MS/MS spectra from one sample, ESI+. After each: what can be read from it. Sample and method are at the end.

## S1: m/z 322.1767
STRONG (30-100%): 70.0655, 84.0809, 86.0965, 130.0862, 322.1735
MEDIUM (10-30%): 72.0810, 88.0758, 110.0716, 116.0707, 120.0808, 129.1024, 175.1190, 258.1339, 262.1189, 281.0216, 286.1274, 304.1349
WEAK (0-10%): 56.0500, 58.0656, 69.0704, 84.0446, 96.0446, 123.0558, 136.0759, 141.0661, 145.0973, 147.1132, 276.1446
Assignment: Fragments with one fitting formula: 147.1132 C6H15N2O2+, 145.0973 C6H13N2O2+, 141.0661 C6H9N2O2+, 136.0759 C8H10NO+, 130.0862 C6H12NO2+, 129.1024 C6H13N2O+, 123.0558 C6H7N2O+, 120.0808 C8H10N+, 116.0707 C5H10NO2+, 96.0446 C5H6NO+, 88.0758 C4H10NO+, 86.0965 C5H12N+, 84.0809 C5H10N+, 84.0446 C4H6NO+, 72.0810 C4H10N+, 70.0655 C4H8N+, 69.0704 C5H9+, 58.0656 C3H8N+, 56.0500 C3H6N+. Retention 0.5 min.

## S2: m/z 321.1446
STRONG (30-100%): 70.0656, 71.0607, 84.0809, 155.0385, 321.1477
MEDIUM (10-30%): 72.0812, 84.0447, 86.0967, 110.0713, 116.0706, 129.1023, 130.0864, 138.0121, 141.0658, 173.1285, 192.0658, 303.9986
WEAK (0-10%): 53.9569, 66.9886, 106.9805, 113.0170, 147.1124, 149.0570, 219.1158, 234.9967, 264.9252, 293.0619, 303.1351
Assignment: Precursor loses H2O to 303.1351. Fragments with one fitting formula: 173.1285 C8H17N2O2+, 147.1124 C6H15N2O2+, 141.0658 C6H9N2O2+, 130.0864 C6H12NO2+, 129.1023 C6H13N2O+, 116.0706 C5H10NO2+, 110.0713 C5H8N3+, 86.0967 C5H12N+, 84.0809 C5H10N+, 84.0447 C4H6NO+, 72.0812 C4H10N+, 71.0607 C3H7N2+, 70.0656 C4H8N+. Retention 0.5 min.

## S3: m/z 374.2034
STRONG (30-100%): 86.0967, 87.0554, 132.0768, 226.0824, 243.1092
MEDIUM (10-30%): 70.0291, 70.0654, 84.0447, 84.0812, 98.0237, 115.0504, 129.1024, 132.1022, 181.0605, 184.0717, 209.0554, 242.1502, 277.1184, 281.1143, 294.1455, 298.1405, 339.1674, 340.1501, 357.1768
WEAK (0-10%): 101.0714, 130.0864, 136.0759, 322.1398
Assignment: Tentatively Asn-Gln-Ile, CCC(C)C(NC(=O)C(CCC(N)=O)NC(=O)C(N)CC(N)=O)C(=O)O or a related isomer (C15H27N5O6, [M+H]+). Estimated probability 0.51. Retention 0.6 min.
Chance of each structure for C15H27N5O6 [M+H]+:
- Asn-Gln-Ile, CCC(C)C(NC(=O)C(CCC(N)=O)NC(=O)C(N)CC(N)=O)C(=O)O: 0.20
- Asn-Gln-Leu, CC(C)CC(NC(=O)C(CCC(N)=O)NC(=O)C(N)CC(N)=O)C(=O)O: 0.11
- not listed: 0.69
Peak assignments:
- m/z 357.1768 C15H25N4O6+ (loss of NH3)
- m/z 339.1674 C15H23N4O5+ (loss of H2O + NH3)
- m/z 298.1405 C13H20N3O5+ (loss of C2H8N2O)
- m/z 294.1455 C14H20N3O4+ (loss of CH8N2O2)
- m/z 281.1143 C13H17N2O5+ (loss of C2H11N3O)
- m/z 277.1184 C14H17N2O4+ (loss of CH11N3O2)
- m/z 243.1092 C9H15N4O4+
- m/z 242.1502 C11H20N3O3+
- m/z 226.0824 C9H12N3O4+
- m/z 184.0717 C7H10N3O3+
- m/z 181.0605 C8H9N2O3+
- m/z 136.0759 C8H10NO+
- m/z 132.1022 C6H14NO2+
- m/z 132.0768 C4H10N3O2+
- m/z 130.0864 C6H12NO2+
- m/z 129.1024 C6H13N2O+
- m/z 115.0504 C4H7N2O2+
- m/z 101.0714 C4H9N2O+
- m/z 98.0237 C4H4NO2+
- m/z 87.0554 C3H7N2O+
- m/z 86.0967 C5H12N+
- m/z 84.0812 C5H10N+
- m/z 84.0447 C4H6NO+
- m/z 70.0654 C4H8N+
- m/z 70.0291 C3H4NO+

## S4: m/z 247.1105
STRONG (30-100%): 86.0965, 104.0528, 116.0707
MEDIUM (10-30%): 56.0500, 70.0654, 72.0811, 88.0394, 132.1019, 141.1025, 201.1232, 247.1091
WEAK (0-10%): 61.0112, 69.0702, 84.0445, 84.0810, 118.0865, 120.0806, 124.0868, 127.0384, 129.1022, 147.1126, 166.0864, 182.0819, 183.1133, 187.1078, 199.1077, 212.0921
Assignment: Tentatively Methionylproline, CSCCC(N)C(=O)N1CCCC1C(=O)O or a related isomer (C10H18N2O3S, [M+H]+). Estimated probability 0.68. Retention 0.6 min.
Chance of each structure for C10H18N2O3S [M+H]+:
- Methionylproline, CSCCC(N)C(=O)N1CCCC1C(=O)O: 0.68
- not listed: 0.32
Peak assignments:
- m/z 247.1091 C10H19N2O3S+ precursor
- m/z 201.1232 C9H17N2O3+ (loss of CH2S)
- m/z 199.1077 C9H15N2O3+ (loss of CH4S)
- m/z 187.1078 C8H15N2O3+ (loss of C2H4S)
- m/z 183.1133 C9H15N2O2+ (loss of CH4OS)
- m/z 182.0819 C9H12NO3+ (loss of CH7NS)
- m/z 166.0864 C9H12NO2+ (loss of CH7NOS)
- m/z 141.1025 C7H13N2O+
- m/z 132.1019 C6H14NO2+
- m/z 129.1022 C6H13N2O+
- m/z 116.0707 C5H10NO2+
- m/z 104.0528 C4H10NS+
- m/z 88.0394 C3H6NO2+
- m/z 86.0965 C5H12N+
- m/z 84.0810 C5H10N+
- m/z 72.0811 C4H10N+
- m/z 70.0654 C4H8N+
- m/z 69.0702 C5H9+
- m/z 61.0112 C2H5S+
- m/z 56.0500 C3H6N+

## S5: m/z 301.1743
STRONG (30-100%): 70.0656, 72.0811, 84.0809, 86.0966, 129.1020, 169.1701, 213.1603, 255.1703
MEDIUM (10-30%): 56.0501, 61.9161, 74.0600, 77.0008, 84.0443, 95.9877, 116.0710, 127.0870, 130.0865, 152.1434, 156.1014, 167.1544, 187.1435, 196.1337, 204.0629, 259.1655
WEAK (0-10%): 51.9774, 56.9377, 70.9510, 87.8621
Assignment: Precursor loses CH2O2 to 255.1703. Tentative formulas, best first: C14H25N2O5+ (96% of fragment height). Top candidate: [M+H]+ of C14H24N2O5. If C14H25N2O5+: peaks explained: 259.1655 C12H23N2O4+, 255.1703 C13H23N2O3+, 213.1603 C11H21N2O2+, 196.1337 C11H18NO2+, 187.1435 C9H19N2O2+, 169.1701 C10H21N2+, 167.1544 C10H19N2+, 156.1014 C8H14NO2+, 152.1434 C10H18N+, 130.0865 C6H12NO2+, 129.1020 C6H13N2O+, 127.0870 C6H11N2O+, 116.0710 C5H10NO2+, 86.0966 C5H12N+, 84.0809 C5H10N+, 84.0443 C4H6NO+, 74.0600 C3H8NO+, 72.0811 C4H10N+, 70.0656 C4H8N+, 56.0501 C3H6N+. Retention 0.6 min.

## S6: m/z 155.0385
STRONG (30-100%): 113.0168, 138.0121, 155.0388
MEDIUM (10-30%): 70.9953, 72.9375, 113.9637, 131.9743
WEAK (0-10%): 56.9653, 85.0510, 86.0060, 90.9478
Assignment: Tentatively 2-[4-(hydroxymethyl)-1,3-thiazol-2-yl]guanidine, NC(N)=Nc1nc(CO)cs1 (C5H8N4OS, [M+H-H2O]+). Estimated probability 0.64. Retention 0.6 min.
Chance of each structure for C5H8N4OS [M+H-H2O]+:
- 2-[4-(hydroxymethyl)-1,3-thiazol-2-yl]guanidine, NC(N)=Nc1nc(CO)cs1: 0.64
- not listed: 0.36
Peak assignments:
- m/z 155.0388 C5H7N4S+ precursor
- m/z 138.0121 C5H4N3S+ (loss of NH3)
- m/z 113.0168 C4H5N2S+ (loss of CH2N2)
- m/z 86.0060 C3H4NS+ (loss of C2H3N3)
- m/z 70.9953 C3H3S+ (loss of C2H4N4)

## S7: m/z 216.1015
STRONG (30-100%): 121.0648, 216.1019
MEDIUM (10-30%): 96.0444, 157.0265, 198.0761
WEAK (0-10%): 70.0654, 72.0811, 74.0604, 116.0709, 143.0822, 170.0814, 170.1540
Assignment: Ion C13H14NO2+, likely [M+H]+ of C13H13NO2; structure open. Estimated probability 0.78. Retention 0.7 min.
Peak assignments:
- m/z 216.1019 C13H14NO2+ precursor
- m/z 121.0648 C8H9O+ (loss of C5H5NO)
- m/z 96.0444 C5H6NO+
- m/z 70.0654 C4H8N+

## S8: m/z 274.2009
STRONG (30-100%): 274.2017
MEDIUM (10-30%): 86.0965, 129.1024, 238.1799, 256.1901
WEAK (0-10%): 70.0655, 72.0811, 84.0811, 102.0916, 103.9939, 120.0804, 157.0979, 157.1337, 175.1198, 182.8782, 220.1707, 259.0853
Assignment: Ion C14H28NO4+, likely [M+H]+ of C14H27NO4; structure open. Estimated probability 0.83. Retention 0.7 min.
Peak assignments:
- m/z 274.2017 C14H28NO4+ precursor
- m/z 256.1901 C14H26NO3+ (loss of H2O)
- m/z 238.1799 C14H24NO2+ (loss of 2 H2O)
- m/z 220.1707 C14H22NO+ (loss of 3 H2O)
- m/z 120.0804 C8H10N+
- m/z 102.0916 C5H12NO+
- m/z 86.0965 C5H12N+
- m/z 84.0811 C5H10N+
- m/z 72.0811 C4H10N+
- m/z 70.0655 C4H8N+

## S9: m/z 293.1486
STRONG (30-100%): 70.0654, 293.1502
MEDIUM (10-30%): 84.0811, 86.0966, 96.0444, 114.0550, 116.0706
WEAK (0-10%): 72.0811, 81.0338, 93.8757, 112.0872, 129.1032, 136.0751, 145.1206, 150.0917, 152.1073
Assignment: Tentative formulas, best first: C15H21N2O4+ (82% of fragment height). Top candidate: [M+H]+ of C15H20N2O4. If C15H21N2O4+: peaks explained: 152.1073 C9H14NO+, 150.0917 C9H12NO+, 136.0751 C8H10NO+, 129.1032 C6H13N2O+, 116.0706 C5H10NO2+, 114.0550 C5H8NO2+, 96.0444 C5H6NO+, 86.0966 C5H12N+, 84.0811 C5H10N+, 81.0338 C5H5O+, 72.0811 C4H10N+, 70.0654 C4H8N+. Retention 0.7 min.

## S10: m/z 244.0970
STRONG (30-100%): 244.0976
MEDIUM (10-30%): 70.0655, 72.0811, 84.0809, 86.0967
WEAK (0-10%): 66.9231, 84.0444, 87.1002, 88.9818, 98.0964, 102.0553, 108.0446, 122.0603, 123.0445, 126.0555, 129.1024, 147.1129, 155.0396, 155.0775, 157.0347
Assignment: Tentative formulas, best first: C14H14NO3+ (67% of fragment height). Top candidate: [M+H]+ of C14H13NO3. If C14H14NO3+: assigned ions: 126.0555 C6H8NO2+, 123.0445 C7H7O2+, 122.0603 C7H8NO+, 108.0446 C6H6NO+, 102.0553 C4H8NO2+, 84.0444 C4H6NO+, 70.0655 C4H8N+. Retention 0.7 min.

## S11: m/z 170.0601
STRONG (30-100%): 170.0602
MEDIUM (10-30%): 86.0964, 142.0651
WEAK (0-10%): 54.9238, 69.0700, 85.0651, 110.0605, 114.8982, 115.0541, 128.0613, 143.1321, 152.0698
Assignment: Ion formula probably C11H8NO+. Retention 0.9 min.

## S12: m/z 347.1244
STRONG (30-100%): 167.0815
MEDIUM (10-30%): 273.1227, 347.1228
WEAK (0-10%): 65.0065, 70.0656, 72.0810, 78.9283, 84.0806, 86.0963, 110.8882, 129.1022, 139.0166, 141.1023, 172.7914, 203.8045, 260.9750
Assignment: Ion C17H19N2O6+, likely [M+H]+ of C17H18N2O6; structure open. Estimated probability 0.82. Retention 0.9 min.
Peak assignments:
- m/z 347.1228 C17H19N2O6+ precursor
- m/z 273.1227 C15H17N2O3+ (loss of C2H2O3)
- m/z 167.0815 C8H11N2O2+
- m/z 141.1023 C7H13N2O+
- m/z 129.1022 C6H13N2O+
- m/z 86.0963 C5H12N+
- m/z 84.0806 C5H10N+
- m/z 72.0810 C4H10N+
- m/z 70.0656 C4H8N+

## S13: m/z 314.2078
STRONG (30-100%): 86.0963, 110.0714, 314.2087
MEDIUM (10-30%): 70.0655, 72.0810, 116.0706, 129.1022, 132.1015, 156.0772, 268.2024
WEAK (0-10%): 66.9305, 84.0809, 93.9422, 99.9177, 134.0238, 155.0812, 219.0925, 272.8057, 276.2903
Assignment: Ion formula probably C15H28N3O4+. Estimated probability 0.56. Retention 0.9 min.
Peak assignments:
- m/z 314.2087 C15H28N3O4+ precursor
- m/z 268.2024 C14H26N3O2+ (loss of CH2O2)
- m/z 156.0772 C6H10N3O2+
- m/z 155.0812 C7H11N2O2+
- m/z 134.0238 C7H4NO2+
- m/z 132.1015 C6H14NO2+
- m/z 129.1022 C6H13N2O+
- m/z 116.0706 C5H10NO2+
- m/z 110.0714 C5H8N3+
- m/z 86.0963 C5H12N+
- m/z 84.0809 C5H10N+
- m/z 72.0810 C4H10N+
- m/z 70.0655 C4H8N+

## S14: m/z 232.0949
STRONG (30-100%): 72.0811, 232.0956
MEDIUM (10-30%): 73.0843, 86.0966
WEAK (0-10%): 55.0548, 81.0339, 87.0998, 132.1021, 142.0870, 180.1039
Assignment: Fragments with one fitting formula: 132.1021 C6H14NO2+, 86.0966 C5H12N+, 72.0811 C4H10N+, 55.0548 C4H7+. Retention 1.0 min.

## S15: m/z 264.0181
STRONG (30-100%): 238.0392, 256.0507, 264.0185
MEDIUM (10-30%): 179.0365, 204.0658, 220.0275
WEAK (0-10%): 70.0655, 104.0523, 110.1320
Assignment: Precursor loses CO2 to 220.0275. Fragments with one fitting formula: 70.0655 C4H8N+. Retention 1.5 min.

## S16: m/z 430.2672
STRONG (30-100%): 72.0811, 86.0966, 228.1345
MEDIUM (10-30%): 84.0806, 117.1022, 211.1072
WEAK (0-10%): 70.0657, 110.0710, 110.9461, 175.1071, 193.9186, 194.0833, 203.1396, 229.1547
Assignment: Fragments with one fitting formula: 117.1022 C5H13N2O+, 110.0710 C5H8N3+, 86.0966 C5H12N+, 84.0806 C5H10N+, 72.0811 C4H10N+, 70.0657 C4H8N+. Tentative formulas, best first: C22H37N3NaO4+ (91% of fragment height). Retention 2.0 min.

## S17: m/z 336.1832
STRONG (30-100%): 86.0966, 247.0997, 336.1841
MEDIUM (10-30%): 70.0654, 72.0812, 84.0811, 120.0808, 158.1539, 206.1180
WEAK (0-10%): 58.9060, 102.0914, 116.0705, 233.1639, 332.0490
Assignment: [M+H]+ of C18H26ClN3O, probably Hydroxychloroquine, CCN(CCO)CCCC(C)Nc1ccnc2cc(Cl)ccc12. Likely class: Quinolines and derivatives. A better scan would help confirm this. Estimated probability 0.81. Retention 2.0 min.
Chance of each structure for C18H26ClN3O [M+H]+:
- Hydroxychloroquine, CCN(CCO)CCCC(C)Nc1ccnc2cc(Cl)ccc12: 0.81
- not listed: 0.19
Peak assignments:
- m/z 336.1841 C18H27ClN3O+ precursor
- m/z 247.0997 C14H16ClN2+ (piece *CCCC(C)Nc1ccnc2cc(Cl)ccc12)
- m/z 233.1639 C14H21N2O+
- m/z 158.1539 C9H20NO+ (piece *C(C)CCCN(CC)CCO)
- m/z 120.0808 C8H10N+
- m/z 102.0914 C5H12NO+ (piece *CN(CC)CCO)
- m/z 86.0966 C5H12N+
- m/z 84.0811 C5H10N+
- m/z 72.0812 C4H10N+
- m/z 70.0654 C4H8N+

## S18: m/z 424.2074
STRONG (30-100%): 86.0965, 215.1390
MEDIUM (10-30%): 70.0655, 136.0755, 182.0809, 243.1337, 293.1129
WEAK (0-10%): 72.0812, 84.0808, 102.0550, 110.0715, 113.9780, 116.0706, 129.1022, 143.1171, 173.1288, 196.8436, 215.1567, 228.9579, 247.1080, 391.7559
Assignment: Tentatively Glu-Leu-Tyr, CC(C)CC(NC(=O)C(N)CCC(=O)O)C(=O)NC(Cc1ccc(O)cc1)C(=O)O or a related isomer (C20H29N3O7, [M+H]+). Estimated probability 0.52. Retention 2.1 min.
Chance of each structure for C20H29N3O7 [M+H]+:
- Glu-Leu-Tyr, CC(C)CC(NC(=O)C(N)CCC(=O)O)C(=O)NC(Cc1ccc(O)cc1)C(=O)O: 0.07
- Leu-Glu-Tyr, CC(C)CC(N)C(=O)NC(CCC(=O)O)C(=O)NC(Cc1ccc(O)cc1)C(=O)O: 0.05
- Glu-Ile-Tyr, CCC(C)C(NC(=O)C(N)CCC(=O)O)C(=O)NC(Cc1ccc(O)cc1)C(=O)O: 0.04
- Ile-Glu-Tyr, CCC(C)C(N)C(=O)NC(CCC(=O)O)C(=O)NC(Cc1ccc(O)cc1)C(=O)O: 0.03
- not listed: 0.81
Peak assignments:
- m/z 293.1129 C14H17N2O5+
- m/z 247.1080 C13H15N2O3+
- m/z 243.1337 C11H19N2O4+
- m/z 215.1390 C10H19N2O3+
- m/z 182.0809 C9H12NO3+
- m/z 136.0755 C8H10NO+
- m/z 129.1022 C6H13N2O+
- m/z 116.0706 C5H10NO2+
- m/z 110.0715 C5H8N3+
- m/z 102.0550 C4H8NO2+
- m/z 86.0965 C5H12N+
- m/z 84.0808 C5H10N+
- m/z 72.0812 C4H10N+
- m/z 70.0655 C4H8N+

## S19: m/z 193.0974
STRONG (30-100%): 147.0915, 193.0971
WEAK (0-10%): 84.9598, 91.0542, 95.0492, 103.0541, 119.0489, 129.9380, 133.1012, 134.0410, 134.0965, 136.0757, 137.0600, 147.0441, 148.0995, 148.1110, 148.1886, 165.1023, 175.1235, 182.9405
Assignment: Ion formula probably C10H13N2O2+. Estimated probability 0.71. Retention 2.2 min.
Chance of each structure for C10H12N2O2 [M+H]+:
- 1-pyridin-3-ylpyrrolidine-2-carboxylic acid, O=C(O)C1CCCN1c1cccnc1: 0.11
- not listed: 0.89
Peak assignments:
- m/z 193.0971 C10H13N2O2+ precursor
- m/z 165.1023 C9H13N2O+ (loss of CO)
- m/z 148.0995 C9H12N2+•
- m/z 147.0915 C9H11N2+ (loss of CH2O2)
- m/z 147.0441 C9H7O2+ (loss of CH6N2)
- m/z 137.0600 C8H9O2+ (loss of C2H4N2)
- m/z 136.0757 C8H10NO+ (loss of C2H3NO)
- m/z 134.0965 C9H12N+ (loss of CHNO2)
- m/z 119.0489 C8H7O+ (loss of C2H6N2O)
- m/z 103.0541 C8H7+ (loss of C2H6N2O2)
- m/z 91.0542 C7H7+

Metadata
Organism or sample type: Homo sapiens
Acquired on: Q Exactive
Time: day 0 of diet
Clinical group: rheumatoid arthritis
Treatment: Rox diet
Material: feces
Project: Pilot Data - Human Rheumatoid arthritis
